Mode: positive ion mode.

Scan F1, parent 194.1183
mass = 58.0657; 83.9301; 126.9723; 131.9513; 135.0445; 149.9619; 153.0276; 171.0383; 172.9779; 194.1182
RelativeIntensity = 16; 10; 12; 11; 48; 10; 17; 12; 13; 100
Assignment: Ion formula C11H16NO2+; adduct and structure open. A better scan would help confirm this. RT 0.0 min.

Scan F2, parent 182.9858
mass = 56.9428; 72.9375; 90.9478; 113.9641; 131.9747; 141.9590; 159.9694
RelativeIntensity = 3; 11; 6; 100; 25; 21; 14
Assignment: Reads as inorganic or metal-containing ion. RT 0.1 min.

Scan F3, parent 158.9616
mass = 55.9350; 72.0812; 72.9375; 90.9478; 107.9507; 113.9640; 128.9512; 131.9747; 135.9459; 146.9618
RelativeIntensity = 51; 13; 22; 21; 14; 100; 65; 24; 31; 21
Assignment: Reads as inorganic or metal-containing ion. RT 0.1 min.

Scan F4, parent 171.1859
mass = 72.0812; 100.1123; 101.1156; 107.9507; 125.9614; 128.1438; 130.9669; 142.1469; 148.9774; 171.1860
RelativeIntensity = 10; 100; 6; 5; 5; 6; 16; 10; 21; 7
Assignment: Likely formula C10H22N2 ([M+H]+, ion C10H23N2+). RT 0.1 min.
Chance of each structure for C10H22N2 [M+H]+: 0.17 N,N,N',N'-tetraethylethene-1,2-diamine, CCN(C=CN(CC)CC)CC; 0.83 not listed
Peak assignments: 72.0812: C4H10N+ loss of C6H13N; 100.1123: C6H14N+ loss of C4H9N; 128.1438: C8H18N+ loss of C2H5N; 171.1860: precursor

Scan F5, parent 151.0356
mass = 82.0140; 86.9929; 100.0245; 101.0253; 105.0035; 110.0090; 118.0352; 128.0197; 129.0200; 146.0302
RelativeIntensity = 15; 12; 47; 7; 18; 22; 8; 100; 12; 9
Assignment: Reads as magnesium adduct ion (MgC5H7N2O2+). RT 0.1 min.

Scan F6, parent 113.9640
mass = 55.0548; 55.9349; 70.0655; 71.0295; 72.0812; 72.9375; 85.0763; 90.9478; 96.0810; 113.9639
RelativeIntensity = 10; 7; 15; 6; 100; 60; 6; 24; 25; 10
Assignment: Reads as iron adduct ion (FeC2H4NO+). A better scan would help confirm this. RT 0.1 min.

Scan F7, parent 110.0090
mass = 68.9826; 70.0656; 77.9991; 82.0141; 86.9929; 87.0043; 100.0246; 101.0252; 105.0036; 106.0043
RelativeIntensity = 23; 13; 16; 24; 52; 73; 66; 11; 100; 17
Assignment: Reads as magnesium adduct ion (MgC3H4NO2+). RT 0.1 min.

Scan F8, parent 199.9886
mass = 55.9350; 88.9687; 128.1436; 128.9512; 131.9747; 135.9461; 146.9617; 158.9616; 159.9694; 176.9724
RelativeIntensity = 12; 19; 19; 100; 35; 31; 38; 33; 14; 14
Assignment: Reads as inorganic or metal-containing ion. RT 0.1 min.

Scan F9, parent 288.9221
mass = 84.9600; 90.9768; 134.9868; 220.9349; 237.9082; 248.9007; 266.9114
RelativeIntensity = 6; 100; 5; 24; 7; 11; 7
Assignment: Reads as inorganic or metal-containing ion. RT 0.1 min.

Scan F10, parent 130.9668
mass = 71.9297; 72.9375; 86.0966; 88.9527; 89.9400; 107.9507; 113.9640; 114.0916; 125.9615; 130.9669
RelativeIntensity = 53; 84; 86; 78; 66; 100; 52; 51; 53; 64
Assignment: Reads as iron adduct ion (FeC2H5NO2+). RT 0.1 min.

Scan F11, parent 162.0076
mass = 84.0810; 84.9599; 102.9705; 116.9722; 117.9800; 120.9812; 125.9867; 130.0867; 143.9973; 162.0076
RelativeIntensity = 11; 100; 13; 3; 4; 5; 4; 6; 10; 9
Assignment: Reads as inorganic or metal-containing ion. RT 0.2 min.

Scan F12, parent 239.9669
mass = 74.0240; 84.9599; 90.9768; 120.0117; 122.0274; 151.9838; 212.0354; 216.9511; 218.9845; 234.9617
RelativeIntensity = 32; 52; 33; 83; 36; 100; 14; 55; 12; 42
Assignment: Reads as calcium adduct ion (CaC10H4N2OS+). RT 0.2 min.

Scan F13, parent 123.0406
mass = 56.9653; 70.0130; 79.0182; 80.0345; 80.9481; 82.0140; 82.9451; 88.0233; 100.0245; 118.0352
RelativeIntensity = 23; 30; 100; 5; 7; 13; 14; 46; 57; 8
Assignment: Reads as magnesium adduct ion (MgC4H7N2O+). A better scan would help confirm this. RT 0.2 min.

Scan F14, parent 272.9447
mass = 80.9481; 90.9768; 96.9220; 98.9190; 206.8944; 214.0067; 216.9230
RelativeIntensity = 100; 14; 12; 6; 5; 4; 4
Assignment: Reads as inorganic or metal-containing ion. RT 0.2 min.

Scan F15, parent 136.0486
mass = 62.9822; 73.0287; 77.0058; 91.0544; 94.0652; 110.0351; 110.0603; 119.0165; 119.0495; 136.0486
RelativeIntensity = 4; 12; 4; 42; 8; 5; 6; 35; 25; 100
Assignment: Ion formula probably C4H7N3NaO+. This ion alone may not settle the call. RT 0.3 min.

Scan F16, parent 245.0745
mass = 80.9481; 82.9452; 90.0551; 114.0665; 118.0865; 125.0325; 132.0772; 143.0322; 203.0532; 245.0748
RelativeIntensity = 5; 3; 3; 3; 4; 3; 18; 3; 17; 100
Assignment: Ion formula probably C7H14N2NaO6+. RT 0.3 min.

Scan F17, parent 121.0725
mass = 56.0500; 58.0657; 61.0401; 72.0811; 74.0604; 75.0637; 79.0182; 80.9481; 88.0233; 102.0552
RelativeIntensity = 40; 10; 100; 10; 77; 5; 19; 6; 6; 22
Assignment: Ion formula probably C2H9N4O2+. This spectrum alone may not be enough to confirm it. Much of the strong signal is not assigned to this ion. RT 0.3 min.

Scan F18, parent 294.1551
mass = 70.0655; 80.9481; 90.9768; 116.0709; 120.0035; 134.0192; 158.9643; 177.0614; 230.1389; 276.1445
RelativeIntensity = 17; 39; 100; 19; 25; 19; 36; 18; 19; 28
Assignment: Likely formula C12H23NO7 ([M+H]+, ion C12H24NO7+). Much of the strong signal is not assigned to this ion. RT 0.3 min.

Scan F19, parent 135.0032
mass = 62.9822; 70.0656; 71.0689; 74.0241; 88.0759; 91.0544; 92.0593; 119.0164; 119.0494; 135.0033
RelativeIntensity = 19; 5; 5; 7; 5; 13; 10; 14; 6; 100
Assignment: No confident formula. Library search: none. RT 0.3 min.

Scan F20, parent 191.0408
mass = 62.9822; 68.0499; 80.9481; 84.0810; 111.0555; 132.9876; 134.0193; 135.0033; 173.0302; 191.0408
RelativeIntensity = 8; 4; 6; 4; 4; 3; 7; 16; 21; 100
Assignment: Losses from the precursor: H2O to 173.0302. No confident formula. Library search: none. RT 0.3 min.

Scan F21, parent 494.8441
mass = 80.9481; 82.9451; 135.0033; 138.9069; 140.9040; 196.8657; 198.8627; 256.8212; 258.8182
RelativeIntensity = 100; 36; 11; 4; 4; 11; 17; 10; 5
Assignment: Reads as inorganic or metal-containing ion. RT 0.3 min.

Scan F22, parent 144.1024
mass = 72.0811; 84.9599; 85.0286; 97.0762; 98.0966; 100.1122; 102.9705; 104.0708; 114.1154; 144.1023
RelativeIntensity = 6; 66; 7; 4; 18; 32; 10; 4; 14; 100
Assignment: Ion formula C7H14NO2+; adduct and structure open. RT 0.3 min.

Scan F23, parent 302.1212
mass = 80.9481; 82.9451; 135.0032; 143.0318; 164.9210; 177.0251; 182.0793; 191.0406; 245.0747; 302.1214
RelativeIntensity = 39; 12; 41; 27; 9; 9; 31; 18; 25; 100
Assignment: Ion formula C11H21NNaO7+; adduct and structure open. RT 0.3 min.

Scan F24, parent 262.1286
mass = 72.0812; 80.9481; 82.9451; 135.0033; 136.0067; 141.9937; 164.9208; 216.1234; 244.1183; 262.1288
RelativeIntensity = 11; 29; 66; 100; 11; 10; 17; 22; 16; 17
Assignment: Ion formula probably C11H20NO6+. This ion alone may not settle the call. Much of the strong signal is not assigned to this ion. RT 0.3 min.

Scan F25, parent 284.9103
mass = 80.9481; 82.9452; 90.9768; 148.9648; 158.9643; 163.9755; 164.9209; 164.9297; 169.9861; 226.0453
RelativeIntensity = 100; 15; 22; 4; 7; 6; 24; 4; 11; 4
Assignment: Reads as inorganic or metal-containing ion. RT 0.3 min.

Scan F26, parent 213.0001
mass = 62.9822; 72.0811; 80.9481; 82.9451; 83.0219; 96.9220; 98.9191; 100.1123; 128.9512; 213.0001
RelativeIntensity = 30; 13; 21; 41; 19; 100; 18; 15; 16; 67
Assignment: Reads as inorganic or metal-containing ion. RT 0.3 min.

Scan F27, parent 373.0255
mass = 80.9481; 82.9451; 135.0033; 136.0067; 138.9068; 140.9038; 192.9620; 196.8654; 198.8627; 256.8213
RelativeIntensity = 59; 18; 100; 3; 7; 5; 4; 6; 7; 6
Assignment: Reads as inorganic or metal-containing ion. RT 0.3 min.

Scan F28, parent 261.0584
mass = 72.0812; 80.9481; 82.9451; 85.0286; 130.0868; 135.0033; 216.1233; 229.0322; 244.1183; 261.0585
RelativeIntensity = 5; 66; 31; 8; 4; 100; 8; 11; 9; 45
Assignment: Ion formula probably C8H14NaO8+. Much of the strong signal is not assigned to this ion. RT 0.3 min.

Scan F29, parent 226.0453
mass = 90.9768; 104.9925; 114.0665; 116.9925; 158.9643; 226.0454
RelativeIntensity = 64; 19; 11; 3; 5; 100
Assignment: Reads as inorganic or metal-containing ion. RT 0.4 min.

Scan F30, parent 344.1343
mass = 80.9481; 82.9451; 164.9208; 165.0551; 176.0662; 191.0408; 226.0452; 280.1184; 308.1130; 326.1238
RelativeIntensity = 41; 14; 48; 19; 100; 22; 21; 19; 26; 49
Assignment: Ion formula C15H22NO8+; adduct and structure open. RT 0.4 min.

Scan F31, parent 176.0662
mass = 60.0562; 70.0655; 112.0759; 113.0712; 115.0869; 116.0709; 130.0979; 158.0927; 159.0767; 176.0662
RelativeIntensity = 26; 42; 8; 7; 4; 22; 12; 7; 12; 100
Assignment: Ion formula probably C5H10N3O4+. May be an in-source fragment. RT 0.4 min.
Peak assignments: 70.0655: C4H8N+; 176.0662: precursor

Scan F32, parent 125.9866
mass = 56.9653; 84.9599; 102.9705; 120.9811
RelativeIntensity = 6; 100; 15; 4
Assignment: Reads as calcium adduct ion (CaC3H4NO2+). RT 0.4 min.

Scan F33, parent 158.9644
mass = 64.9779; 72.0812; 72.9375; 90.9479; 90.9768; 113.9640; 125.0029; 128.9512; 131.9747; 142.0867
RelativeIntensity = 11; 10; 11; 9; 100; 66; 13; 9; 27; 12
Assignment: Reads as inorganic or metal-containing ion. RT 0.4 min.

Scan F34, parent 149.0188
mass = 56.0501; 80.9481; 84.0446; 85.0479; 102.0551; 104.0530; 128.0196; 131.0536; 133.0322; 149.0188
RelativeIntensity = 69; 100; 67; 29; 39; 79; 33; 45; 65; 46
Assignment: No confident formula. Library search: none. RT 0.4 min.

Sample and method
Organism: Homo sapiens
Mass spectrometer: Q Exactive
Run details: material: serum
Dataset: U19 T1000 Serum Untargeted Metabolomics
Keywords: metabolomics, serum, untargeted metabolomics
